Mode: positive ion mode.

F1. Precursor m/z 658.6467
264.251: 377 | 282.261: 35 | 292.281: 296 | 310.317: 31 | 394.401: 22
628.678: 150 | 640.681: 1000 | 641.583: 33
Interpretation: Ion formula C44H84NO2+; adduct and structure open. This scan alone may not settle the call. Much of the strong signal is not assigned to this ion. Retention 3857 s.

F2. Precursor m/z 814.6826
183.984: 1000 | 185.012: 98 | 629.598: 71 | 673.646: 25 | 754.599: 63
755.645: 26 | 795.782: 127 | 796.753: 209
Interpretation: Ion formula probably C47H94N2O6P+. The selected precursor is its M+1 isotope peak. Retention 3902 s.

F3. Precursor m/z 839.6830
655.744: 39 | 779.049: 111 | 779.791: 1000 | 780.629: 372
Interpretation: Ion formula probably C47H95N2NaO6P+. The selected precursor is its M+2 isotope peak. Retention 3953 s.

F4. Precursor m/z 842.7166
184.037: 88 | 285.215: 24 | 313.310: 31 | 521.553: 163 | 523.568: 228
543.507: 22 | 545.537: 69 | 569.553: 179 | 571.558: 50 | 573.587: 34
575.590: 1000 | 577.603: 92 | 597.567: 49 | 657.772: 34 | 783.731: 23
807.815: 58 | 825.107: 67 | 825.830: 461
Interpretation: Ion formula probably C51H97NNaO6+. This ion alone may not settle the call. Retention 4072 s.

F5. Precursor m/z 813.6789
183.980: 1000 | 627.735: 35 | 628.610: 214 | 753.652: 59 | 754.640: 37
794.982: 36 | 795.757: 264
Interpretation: Ion formula probably C47H94N2O6P+. This scan alone may not settle the call. Retention 4101 s.

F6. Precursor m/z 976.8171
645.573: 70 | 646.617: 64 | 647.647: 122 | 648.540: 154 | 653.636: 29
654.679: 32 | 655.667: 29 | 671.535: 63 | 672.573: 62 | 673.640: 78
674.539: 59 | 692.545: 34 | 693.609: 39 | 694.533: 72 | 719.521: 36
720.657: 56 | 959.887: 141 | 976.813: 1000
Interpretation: Ion formula probably C63H108NO6+. The selected precursor is its M+2 isotope peak. Retention 4118 s.

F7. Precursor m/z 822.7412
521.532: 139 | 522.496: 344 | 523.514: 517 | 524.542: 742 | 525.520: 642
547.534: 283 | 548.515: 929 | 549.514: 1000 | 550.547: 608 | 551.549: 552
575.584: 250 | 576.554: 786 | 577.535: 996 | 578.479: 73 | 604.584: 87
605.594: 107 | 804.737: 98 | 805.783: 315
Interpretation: Ion formula C51H98NO6+; adduct and structure open. The selected precursor is its M+2 isotope peak. Retention 4135 s.

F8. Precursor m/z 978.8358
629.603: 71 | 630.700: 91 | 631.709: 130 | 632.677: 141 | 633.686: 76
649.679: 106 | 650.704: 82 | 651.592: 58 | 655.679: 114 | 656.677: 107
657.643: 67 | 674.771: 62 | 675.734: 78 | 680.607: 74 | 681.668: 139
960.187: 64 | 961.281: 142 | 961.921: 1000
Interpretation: Ion formula probably C63H110NO6+. The selected precursor is its M+2 isotope peak. Retention 4177 s.

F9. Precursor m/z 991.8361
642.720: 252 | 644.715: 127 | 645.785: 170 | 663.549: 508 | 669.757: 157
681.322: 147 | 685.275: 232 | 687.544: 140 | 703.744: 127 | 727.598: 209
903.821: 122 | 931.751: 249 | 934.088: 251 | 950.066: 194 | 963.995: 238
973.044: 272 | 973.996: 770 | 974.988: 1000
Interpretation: Ion formula probably C63H111N2O6+. This ion alone may not settle the call. Retention 4185 s.

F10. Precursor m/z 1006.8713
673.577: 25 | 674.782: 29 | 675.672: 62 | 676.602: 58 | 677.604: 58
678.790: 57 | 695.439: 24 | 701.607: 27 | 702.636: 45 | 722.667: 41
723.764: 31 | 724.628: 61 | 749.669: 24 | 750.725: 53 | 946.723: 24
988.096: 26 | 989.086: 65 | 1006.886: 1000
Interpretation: Ion formula probably C65H116NO6+. This scan alone may not settle the call. Retention 4186 s.

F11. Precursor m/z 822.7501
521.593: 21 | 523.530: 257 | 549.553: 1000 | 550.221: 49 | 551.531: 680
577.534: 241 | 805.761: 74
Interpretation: Ion formula probably C51H100NO6+. This scan alone may not settle the call. Retention 4197 s.

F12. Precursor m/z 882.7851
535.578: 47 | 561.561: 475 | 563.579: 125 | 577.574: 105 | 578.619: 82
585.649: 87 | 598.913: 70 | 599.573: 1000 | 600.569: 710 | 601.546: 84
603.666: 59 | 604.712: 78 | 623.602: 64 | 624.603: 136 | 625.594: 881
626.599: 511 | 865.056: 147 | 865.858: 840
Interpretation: Fragment formulas: 600.569 C40H74NO2+, 599.573 C41H75O2+, 578.619 C39H80NO+, 535.578 C37H75O+. Ion formula probably C57H104NO5+. Retention 4229 s.

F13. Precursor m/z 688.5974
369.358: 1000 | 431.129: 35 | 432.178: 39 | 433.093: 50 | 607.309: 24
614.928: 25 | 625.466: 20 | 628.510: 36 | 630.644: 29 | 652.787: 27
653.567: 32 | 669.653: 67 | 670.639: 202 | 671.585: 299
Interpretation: Ion formula probably C47H78NO2+. Confidence 0.76. Retention 4232 s.

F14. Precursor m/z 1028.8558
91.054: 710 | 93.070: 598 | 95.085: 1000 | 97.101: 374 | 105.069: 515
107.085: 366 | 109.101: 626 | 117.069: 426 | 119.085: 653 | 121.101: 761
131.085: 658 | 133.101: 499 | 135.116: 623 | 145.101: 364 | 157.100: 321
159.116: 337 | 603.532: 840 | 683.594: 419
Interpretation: Assigned ions: 603.532 C39H71O4+, 121.101 C9H13+, 95.085 C7H11+. Ion formula probably C67H114NO6+. Retention 4232 s.

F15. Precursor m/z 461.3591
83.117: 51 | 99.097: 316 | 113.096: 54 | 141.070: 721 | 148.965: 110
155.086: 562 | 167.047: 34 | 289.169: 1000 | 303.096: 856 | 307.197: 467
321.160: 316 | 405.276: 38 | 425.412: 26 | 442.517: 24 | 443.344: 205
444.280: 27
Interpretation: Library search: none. Formula: undetermined. Low-mass fragments fit 141.070 C11H9+, 113.096 C7H13O+. Retention 4298 s.

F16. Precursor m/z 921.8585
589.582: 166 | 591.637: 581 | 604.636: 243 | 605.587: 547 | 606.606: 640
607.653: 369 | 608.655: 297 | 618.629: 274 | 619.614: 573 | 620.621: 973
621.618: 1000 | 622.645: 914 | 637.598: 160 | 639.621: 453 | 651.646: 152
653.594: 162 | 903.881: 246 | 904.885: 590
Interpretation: Ion formula probably C57H113N2O6+. This ion alone may not settle the call. Confidence 0.69. Retention 4313 s.

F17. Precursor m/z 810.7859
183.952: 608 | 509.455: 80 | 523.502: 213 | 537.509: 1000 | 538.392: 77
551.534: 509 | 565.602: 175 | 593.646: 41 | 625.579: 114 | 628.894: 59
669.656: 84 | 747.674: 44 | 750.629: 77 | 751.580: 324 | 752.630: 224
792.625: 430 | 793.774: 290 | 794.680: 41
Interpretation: Ion formula probably C51H104NO5+. Retention 4321 s.

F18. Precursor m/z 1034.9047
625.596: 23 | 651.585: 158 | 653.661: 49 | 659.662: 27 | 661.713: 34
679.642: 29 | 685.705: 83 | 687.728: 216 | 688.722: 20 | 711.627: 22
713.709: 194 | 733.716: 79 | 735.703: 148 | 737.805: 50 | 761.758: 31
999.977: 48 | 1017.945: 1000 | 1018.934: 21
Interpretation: Ion formula probably C67H120NO6+. Much of the strong signal is not assigned to this ion. Retention 4328 s.

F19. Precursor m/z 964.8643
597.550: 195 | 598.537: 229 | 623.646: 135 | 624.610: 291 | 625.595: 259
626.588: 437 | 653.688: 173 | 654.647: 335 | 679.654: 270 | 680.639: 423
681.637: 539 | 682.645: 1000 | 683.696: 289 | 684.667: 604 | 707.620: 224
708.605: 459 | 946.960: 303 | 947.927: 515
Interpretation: Ion formula probably C63H114NO5+. This ion alone may not settle the call. Confidence 0.51. Retention 4339 s.

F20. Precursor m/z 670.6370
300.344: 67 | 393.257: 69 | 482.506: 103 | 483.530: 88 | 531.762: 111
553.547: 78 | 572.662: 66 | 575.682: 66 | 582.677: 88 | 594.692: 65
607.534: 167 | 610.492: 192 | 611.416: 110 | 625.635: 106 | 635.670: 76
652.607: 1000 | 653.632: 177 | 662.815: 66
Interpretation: Reads as inorganic or metal-containing ion. Confidence 0.65. Retention 4359 s.

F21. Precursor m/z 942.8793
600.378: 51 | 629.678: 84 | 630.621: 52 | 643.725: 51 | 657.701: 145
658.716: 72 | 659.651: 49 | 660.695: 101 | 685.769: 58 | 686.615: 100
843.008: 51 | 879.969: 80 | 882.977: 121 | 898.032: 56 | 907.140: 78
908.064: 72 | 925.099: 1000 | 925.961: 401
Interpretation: Ion formula probably C61H116NO5+. This ion alone may not settle the call. Retention 4368 s.

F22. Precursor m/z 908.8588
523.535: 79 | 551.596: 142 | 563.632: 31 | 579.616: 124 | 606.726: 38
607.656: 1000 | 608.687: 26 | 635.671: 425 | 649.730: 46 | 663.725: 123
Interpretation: Ion formula probably C57H114NO6+. Retention 4374 s.

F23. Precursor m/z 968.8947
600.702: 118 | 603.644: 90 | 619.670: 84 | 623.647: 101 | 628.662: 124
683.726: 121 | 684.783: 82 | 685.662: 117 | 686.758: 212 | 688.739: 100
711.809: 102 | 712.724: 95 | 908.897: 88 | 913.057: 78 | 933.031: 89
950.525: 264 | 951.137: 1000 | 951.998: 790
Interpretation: Ion formula probably C63H118NO5+. This ion alone may not settle the call. Retention 4378 s.

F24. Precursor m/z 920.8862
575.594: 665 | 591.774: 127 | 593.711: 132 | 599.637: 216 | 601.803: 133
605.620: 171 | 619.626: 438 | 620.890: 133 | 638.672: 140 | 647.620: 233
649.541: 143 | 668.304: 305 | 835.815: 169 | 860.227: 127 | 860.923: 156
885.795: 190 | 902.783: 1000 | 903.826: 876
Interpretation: Ion formula probably C59H116NO5+. The selected precursor is its M+2 isotope peak. Retention 4402 s.

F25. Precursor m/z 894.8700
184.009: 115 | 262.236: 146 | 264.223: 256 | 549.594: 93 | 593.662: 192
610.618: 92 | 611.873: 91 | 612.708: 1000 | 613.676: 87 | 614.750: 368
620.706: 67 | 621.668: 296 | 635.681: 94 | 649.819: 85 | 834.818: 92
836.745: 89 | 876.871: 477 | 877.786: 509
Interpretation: Ion formula probably C57H114NO5+. The selected precursor is its M+2 isotope peak. Retention 4404 s.

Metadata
Organism: Mus musculus
MS platform: LTQ Orbitrap Velos Pro
Sample: time: 7 days; method: lipidomics LC-MS/MS positive mode, LTQ Orbitrap Velos Pro; material: lung
Study: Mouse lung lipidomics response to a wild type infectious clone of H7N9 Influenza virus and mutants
